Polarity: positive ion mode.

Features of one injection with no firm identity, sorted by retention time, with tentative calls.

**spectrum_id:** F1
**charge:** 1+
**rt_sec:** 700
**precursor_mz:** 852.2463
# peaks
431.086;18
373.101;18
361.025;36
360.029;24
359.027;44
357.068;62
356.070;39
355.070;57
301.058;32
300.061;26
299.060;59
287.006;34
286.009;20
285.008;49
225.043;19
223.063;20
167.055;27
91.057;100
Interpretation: Reads as siloxane background ion.

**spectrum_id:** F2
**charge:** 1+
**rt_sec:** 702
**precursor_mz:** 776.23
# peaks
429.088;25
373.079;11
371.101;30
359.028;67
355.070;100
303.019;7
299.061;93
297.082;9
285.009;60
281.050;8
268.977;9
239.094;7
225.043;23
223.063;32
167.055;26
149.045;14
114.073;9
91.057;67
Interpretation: Reads as siloxane background ion.

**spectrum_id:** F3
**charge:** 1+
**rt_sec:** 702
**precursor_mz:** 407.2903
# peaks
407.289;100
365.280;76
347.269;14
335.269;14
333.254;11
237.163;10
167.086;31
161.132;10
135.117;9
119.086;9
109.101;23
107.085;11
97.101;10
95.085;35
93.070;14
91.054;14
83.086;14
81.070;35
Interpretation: Fragments with one fitting formula: 167.086 C13H11+, 161.132 C12H17+, 135.117 C10H15+, 119.086 C9H11+, 109.101 C8H13+, 107.085 C8H11+, 97.101 C7H13+, 95.085 C7H11+, 93.070 C7H9+, 91.054 C7H7+, 83.086 C6H11+, 81.070 C6H9+.

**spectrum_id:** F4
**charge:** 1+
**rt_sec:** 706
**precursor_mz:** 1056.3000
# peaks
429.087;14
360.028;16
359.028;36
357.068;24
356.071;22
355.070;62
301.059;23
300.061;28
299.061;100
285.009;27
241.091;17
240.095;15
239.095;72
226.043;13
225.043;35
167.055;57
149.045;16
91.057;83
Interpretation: Reads as siloxane background ion.

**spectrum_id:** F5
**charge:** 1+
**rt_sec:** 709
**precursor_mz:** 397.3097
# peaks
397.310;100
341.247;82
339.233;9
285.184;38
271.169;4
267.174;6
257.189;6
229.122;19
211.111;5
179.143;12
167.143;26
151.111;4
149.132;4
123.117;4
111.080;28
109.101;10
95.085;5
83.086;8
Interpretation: Fragments with one fitting formula: 167.143 C11H19O+, 111.080 C7H11O+, 109.101 C8H13+, 95.085 C7H11+, 83.086 C6H11+.

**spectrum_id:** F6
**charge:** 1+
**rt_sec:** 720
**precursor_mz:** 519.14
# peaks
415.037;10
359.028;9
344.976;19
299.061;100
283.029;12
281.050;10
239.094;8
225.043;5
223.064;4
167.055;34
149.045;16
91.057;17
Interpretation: Reads as siloxane background ion.

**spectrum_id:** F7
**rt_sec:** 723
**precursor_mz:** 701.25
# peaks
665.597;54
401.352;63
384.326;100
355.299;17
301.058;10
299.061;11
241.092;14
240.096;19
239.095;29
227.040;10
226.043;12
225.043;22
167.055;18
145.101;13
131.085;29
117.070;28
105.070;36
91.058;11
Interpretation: Fragments with one fitting formula: 131.085 C10H11+, 117.070 C9H9+, 105.070 C8H9+.

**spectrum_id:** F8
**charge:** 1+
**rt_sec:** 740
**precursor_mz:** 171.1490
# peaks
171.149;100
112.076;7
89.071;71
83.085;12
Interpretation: Fragments with one fitting formula: 112.076 C6H10NO+, 89.071 C3H9N2O+, 83.085 C6H11+.

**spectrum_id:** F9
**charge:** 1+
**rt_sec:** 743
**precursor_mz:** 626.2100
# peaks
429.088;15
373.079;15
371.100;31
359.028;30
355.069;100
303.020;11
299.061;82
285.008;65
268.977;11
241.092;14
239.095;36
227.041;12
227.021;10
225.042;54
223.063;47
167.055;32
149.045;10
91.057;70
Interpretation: Reads as siloxane background ion.

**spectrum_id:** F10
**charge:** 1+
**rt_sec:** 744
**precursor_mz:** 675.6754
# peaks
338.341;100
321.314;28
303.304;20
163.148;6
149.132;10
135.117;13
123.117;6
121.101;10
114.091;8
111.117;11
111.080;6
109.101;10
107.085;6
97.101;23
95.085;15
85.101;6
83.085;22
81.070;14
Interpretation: Possibly a dimer of the ion at 338.341. Fragments with one fitting formula: 163.148 C12H19+, 149.132 C11H17+, 135.117 C10H15+, 123.117 C9H15+, 114.091 C6H12NO+, 111.117 C8H15+, 111.080 C7H11O+, 109.101 C8H13+, 107.085 C8H11+, 97.101 C7H13+, 95.085 C7H11+, 85.101 C6H13+, 83.085 C6H11+, 81.070 C6H9+.

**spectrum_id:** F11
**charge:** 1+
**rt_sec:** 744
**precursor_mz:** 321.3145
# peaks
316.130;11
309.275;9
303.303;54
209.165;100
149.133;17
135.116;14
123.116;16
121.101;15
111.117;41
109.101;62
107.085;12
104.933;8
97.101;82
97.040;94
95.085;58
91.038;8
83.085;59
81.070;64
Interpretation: Fragments with one fitting formula: 149.133 C11H17+, 135.116 C10H15+, 123.116 C9H15+, 111.117 C8H15+, 109.101 C8H13+, 107.085 C8H11+, 97.101 C7H13+, 97.040 C4H5N2O+, 95.085 C7H11+, 91.038 C3H7O3+, 83.085 C6H11+, 81.070 C6H9+.

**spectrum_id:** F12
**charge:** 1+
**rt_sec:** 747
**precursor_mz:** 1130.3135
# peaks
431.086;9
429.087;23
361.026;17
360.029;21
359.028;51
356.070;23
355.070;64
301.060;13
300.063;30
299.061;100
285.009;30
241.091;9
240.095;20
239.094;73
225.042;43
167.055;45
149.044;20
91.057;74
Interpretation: Reads as siloxane background ion.

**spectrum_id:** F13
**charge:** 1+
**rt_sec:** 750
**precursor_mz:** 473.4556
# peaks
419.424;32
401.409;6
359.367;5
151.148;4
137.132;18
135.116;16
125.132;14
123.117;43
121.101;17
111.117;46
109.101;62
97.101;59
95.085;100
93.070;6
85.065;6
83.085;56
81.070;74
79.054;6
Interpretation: Fragments with one fitting formula: 137.132 C10H17+, 135.116 C10H15+, 125.132 C9H17+, 123.117 C9H15+, 111.117 C8H15+, 109.101 C8H13+, 97.101 C7H13+, 95.085 C7H11+, 93.070 C7H9+, 85.065 C5H9O+, 83.085 C6H11+, 81.070 C6H9+, 79.054 C6H7+.

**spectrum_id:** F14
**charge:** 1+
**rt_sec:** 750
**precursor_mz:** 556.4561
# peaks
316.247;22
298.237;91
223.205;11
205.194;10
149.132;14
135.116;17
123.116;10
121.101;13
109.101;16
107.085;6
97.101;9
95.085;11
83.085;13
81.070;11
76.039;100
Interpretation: Fragments with one fitting formula: 149.132 C11H17+, 135.116 C10H15+, 123.116 C9H15+, 109.101 C8H13+, 107.085 C8H11+, 97.101 C7H13+, 95.085 C7H11+, 83.085 C6H11+, 81.070 C6H9+, 76.039 C2H6NO2+.

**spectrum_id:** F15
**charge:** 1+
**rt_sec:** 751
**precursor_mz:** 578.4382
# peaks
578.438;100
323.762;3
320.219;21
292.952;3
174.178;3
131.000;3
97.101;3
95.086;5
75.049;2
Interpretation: Fragments with one fitting formula: 97.101 C7H13+, 95.086 C7H11+.

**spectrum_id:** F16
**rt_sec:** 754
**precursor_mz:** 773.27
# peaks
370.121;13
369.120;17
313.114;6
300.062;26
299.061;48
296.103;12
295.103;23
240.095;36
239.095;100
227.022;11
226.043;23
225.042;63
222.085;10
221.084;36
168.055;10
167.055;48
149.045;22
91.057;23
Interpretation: Reads as siloxane background ion.

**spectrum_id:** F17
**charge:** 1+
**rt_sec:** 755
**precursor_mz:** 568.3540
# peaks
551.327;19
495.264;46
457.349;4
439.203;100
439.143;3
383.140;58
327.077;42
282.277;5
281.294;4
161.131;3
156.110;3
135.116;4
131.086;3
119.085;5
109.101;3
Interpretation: Fragments with one fitting formula: 119.085 C9H11+.

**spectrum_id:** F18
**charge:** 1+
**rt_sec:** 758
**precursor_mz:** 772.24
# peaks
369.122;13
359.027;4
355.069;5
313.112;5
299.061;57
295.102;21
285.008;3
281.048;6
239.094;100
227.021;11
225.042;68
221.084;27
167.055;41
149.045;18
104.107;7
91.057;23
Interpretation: Reads as siloxane background ion.

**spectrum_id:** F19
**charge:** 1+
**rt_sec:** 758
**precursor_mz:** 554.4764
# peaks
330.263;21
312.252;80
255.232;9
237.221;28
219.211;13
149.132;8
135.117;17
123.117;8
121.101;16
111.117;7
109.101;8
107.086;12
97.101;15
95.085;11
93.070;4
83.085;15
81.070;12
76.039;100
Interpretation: Fragments with one fitting formula: 149.132 C11H17+, 135.117 C10H15+, 123.117 C9H15+, 111.117 C8H15+, 109.101 C8H13+, 107.086 C8H11+, 97.101 C7H13+, 95.085 C7H11+, 83.085 C6H11+, 81.070 C6H9+, 76.039 C2H6NO2+.

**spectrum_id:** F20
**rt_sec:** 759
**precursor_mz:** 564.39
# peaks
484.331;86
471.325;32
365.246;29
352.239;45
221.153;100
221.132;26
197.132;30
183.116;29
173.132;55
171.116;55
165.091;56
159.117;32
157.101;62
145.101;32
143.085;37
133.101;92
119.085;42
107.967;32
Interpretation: Fragments with one fitting formula: 173.132 C13H17+, 171.116 C13H15+, 165.091 C10H13O2+, 159.117 C12H15+, 157.101 C12H13+, 143.085 C11H11+, 119.085 C9H11+.

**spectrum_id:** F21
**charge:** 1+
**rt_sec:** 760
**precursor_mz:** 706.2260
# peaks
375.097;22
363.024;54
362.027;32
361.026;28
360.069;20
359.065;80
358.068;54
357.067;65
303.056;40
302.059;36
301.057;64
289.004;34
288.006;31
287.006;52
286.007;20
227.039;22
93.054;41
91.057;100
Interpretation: Fragments with one fitting formula: 93.054 C3H9O3+.

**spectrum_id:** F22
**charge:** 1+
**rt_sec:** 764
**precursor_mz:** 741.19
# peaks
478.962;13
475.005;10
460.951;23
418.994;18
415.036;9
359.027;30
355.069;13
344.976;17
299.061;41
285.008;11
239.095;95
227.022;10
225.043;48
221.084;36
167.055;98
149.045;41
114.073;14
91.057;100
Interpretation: Reads as siloxane background ion.

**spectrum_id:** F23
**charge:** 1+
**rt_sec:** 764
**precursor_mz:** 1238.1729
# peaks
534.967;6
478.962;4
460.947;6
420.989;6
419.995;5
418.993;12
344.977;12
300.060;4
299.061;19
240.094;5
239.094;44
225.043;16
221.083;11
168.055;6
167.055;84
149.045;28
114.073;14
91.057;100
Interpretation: Reads as siloxane background ion.

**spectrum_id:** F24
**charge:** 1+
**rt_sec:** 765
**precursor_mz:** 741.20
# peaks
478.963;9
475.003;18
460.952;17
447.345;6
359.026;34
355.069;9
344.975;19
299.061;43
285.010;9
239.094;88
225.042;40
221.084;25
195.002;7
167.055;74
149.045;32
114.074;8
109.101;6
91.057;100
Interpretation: Reads as siloxane background ion.

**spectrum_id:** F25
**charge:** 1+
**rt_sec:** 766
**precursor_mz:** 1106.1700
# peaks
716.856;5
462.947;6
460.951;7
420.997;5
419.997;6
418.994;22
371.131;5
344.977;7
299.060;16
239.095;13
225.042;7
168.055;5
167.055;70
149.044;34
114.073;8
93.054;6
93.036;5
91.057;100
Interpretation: Reads as siloxane background ion.
